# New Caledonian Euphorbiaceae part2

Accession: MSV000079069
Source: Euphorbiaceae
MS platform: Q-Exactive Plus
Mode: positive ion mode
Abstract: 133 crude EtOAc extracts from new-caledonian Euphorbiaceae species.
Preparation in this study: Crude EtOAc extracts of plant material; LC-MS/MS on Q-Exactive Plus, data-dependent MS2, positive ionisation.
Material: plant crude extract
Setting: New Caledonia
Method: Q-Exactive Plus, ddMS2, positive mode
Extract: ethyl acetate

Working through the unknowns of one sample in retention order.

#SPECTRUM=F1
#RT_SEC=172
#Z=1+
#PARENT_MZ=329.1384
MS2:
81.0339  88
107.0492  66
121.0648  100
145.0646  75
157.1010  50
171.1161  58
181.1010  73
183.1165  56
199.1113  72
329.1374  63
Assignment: Low-mass fragments fit 157.1010 C12H13+, 121.0648 C8H9O+, 107.0492 C7H7O+, 81.0339 C5H5O+.

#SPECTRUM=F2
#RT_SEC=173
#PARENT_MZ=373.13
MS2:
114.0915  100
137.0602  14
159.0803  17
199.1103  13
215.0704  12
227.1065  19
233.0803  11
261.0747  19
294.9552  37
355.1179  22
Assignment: Low-mass fragments fit 159.0803 C11H11O+, 137.0602 C8H9O2+, 114.0915 C6H12NO+.

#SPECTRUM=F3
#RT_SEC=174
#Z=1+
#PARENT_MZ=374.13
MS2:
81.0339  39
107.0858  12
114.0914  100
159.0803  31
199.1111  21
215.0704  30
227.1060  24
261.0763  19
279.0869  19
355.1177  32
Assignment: Low-mass fragments fit 159.0803 C11H11O+, 114.0914 C6H12NO+, 107.0858 C8H11+, 81.0339 C5H5O+.
